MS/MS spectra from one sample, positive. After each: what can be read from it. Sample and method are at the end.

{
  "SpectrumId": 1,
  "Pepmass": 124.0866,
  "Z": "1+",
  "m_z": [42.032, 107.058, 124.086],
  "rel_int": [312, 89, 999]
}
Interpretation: Composition C6H10N3+; not identified further. A better scan would help confirm this. Eluted at 996 s.

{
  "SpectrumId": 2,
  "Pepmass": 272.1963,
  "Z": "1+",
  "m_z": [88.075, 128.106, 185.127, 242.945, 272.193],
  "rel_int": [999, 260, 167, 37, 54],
  "assignment": ["C4H10NO+", "C7H14NO+", "C9H17N2O2+ (loss of C4H9NO)", "", "C13H26N3O3+ (precursor)"]
}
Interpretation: Ion C13H26N3O3+, likely [M+H]+ of C13H25N3O3; structure open. A better scan would help confirm this. Confidence 0.73. Eluted at 1031 s.

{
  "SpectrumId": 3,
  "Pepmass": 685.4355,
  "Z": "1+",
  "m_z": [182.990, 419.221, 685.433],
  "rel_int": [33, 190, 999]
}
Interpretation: Composition C42H63NaO4P+; not identified further. Another ion of the same compound would help confirm this. Eluted at 1009 s.

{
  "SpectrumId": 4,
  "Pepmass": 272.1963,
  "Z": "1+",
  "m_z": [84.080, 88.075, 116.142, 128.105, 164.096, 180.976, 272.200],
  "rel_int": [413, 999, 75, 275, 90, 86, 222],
  "assignment": ["C5H10N+", "C4H10NO+", "", "", "", "", ""]
}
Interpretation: Best ion formula, uncertain: C13H26N3O3+. A better scan would help confirm this. Confidence 0.69. Eluted at 1015 s.

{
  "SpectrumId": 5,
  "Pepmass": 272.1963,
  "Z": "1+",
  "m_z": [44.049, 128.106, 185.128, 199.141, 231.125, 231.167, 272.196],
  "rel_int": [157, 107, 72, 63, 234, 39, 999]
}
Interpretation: Best ion formula, uncertain: C13H26N3O3+. A better scan would help confirm this. Eluted at 997 s.

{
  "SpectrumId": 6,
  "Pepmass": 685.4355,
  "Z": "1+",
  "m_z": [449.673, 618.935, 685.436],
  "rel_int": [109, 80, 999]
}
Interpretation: Best ion formula, uncertain: C42H63NaO4P+. Another ion of the same compound would help confirm this. Eluted at 999 s.

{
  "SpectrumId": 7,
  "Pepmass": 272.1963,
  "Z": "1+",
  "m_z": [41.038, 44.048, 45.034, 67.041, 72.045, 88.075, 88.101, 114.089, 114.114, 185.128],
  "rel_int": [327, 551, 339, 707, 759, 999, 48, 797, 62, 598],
  "assignment": ["C3H5+", "", "C2H5O+", "", "C3H6NO+", "C4H10NO+", "", "", "", "C9H17N2O2+ (loss of C4H9NO)"]
}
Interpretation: Best ion formula, uncertain: C13H26N3O3+. Likely class: Carboxylic acids and derivatives. Confidence 0.65. Eluted at 1009 s.

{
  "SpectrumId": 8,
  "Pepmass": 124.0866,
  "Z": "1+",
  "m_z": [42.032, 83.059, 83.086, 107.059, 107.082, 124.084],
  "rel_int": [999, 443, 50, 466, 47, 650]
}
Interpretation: Losses from the precursor: NH3 to 107.059. By mass alone: 83.086 C6H11+. No formula scored well. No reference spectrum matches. Eluted at 996 s.

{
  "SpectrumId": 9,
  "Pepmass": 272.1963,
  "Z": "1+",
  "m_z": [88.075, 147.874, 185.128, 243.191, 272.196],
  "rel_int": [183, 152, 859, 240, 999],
  "assignment": ["C4H10NO+", "", "C9H17N2O2+ (loss of C4H9NO)", "", "C13H26N3O3+ (precursor)"]
}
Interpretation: Best ion formula, uncertain: C13H26N3O3+. A better scan would help confirm this. Confidence 0.69. Eluted at 1012 s.

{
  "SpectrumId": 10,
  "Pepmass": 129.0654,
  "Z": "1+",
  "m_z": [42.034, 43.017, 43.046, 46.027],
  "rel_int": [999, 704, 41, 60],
  "assignment": ["C2H4N+ (loss of C3H5NO2)", "C2H3O+ (loss of C3H6N2O)", "", ""]
}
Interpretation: Best ion formula, uncertain: C5H9N2O2+. Confidence 0.73. Eluted at 1029 s.

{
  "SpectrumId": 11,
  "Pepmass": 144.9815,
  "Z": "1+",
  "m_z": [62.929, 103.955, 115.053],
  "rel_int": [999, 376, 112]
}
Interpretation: Likely inorganic or metal-containing ion. Confidence 0.80. Eluted at 1003 s.

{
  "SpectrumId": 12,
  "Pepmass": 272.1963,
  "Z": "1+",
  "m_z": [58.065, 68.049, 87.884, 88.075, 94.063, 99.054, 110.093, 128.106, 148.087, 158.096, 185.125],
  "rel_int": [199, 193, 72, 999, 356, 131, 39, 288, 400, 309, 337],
  "assignment": ["C3H8N+", "C4H6N+", "", "C4H10NO+", "", "", "", "C7H14NO+", "C8H10N3+", "C11H12N+", ""]
}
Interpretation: Best ion formula, uncertain: C13H26N3O3+. A better scan would help confirm this. Confidence 0.69. Eluted at 997 s.

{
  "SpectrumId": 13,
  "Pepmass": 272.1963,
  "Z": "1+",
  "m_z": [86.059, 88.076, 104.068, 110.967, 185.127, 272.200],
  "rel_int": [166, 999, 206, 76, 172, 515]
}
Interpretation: By mass alone: 88.076 C4H10NO+. Formula candidates: C13H26N3O3+ 0.09. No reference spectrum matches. Eluted at 1027 s.

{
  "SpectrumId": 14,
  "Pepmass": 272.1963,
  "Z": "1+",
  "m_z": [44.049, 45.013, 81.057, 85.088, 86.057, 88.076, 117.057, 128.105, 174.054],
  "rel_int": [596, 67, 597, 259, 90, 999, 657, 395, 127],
  "assignment": ["C2H6N+", "", "", "", "", "C4H10NO+", "C8H7N+•", "", ""]
}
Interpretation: Ion C13H26N3O3+, likely [M+H]+ of C13H25N3O3; structure open. A better scan would help confirm this. Confidence 0.73. Eluted at 1027 s.

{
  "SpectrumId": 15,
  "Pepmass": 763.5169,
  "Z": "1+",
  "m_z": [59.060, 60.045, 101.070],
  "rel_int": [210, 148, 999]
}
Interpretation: By mass alone: 101.070 C4H9N2O+, 59.060 C2H7N2+. No formula scored well. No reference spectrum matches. Eluted at 1005 s.

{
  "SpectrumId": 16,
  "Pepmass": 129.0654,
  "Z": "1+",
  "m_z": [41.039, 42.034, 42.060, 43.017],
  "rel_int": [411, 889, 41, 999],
  "assignment": ["C3H5+ (loss of C2H4N2O2)", "C2H4N+ (loss of C3H5NO2)", "", "C2H3O+ (loss of C3H6N2O)"]
}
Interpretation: Best ion formula, uncertain: C5H9N2O2+. Confidence 0.51. Eluted at 1015 s.
Possible structures (probability): CC(=O)NCC(N)C(=O)O as [M+H-H2O]+, p=9%; N-(2-oxoazetidin-3-yl)acetamide, CC(=O)NC1CNC1=O as [M+H]+, p=4%; none of these, p=87%

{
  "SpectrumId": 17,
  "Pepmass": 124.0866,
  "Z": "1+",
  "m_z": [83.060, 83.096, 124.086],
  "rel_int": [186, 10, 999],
  "assignment": ["C4H7N2+ (loss of C2H3N)", "", "C6H10N3+ (precursor)"]
}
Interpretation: Composition C6H10N3+; not identified further. A better scan would help confirm this. Confidence 0.98. Eluted at 1020 s.

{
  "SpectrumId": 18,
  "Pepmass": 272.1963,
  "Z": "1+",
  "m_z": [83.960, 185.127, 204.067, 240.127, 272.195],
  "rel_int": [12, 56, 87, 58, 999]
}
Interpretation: Best ion formula, uncertain: C13H26N3O3+. A better scan would help confirm this. Eluted at 1031 s.

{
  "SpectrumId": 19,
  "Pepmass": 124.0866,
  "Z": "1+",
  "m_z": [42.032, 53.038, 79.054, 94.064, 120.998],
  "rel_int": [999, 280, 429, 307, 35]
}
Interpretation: Composition C6H10N3+; not identified further. Eluted at 993 s.

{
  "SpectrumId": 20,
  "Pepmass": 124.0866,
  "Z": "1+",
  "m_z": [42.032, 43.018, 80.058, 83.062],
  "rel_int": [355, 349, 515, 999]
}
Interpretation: Best ion formula, uncertain: C6H10N3+. Eluted at 1020 s.

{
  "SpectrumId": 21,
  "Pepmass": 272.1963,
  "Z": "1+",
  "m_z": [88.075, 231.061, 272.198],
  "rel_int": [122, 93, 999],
  "assignment": ["C4H10NO+", "", "C13H26N3O3+ (precursor)"]
}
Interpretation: Ion C13H26N3O3+, likely [M+H]+ of C13H25N3O3; structure open. A better scan would help confirm this. Confidence 0.73. Eluted at 1027 s.

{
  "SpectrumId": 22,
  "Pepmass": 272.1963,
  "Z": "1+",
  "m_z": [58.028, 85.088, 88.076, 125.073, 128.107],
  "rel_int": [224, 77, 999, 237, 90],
  "assignment": ["C2H4NO+", "", "C4H10NO+", "", "C7H14NO+"]
}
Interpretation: Best ion formula, uncertain: C13H26N3O3+. A better scan would help confirm this. Confidence 0.68. Eluted at 1016 s.

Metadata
Species: Aspergillus section Flavi
Instrument: Agilent Quadrupole Time-of-Flight LC/MS
Medium: Czapek yeast agar (CYA)
Extract: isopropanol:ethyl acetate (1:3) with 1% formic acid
Material: agar culture plugs
Time: 7 days
Project: Chemodiversity in Aspergillus section Flavi
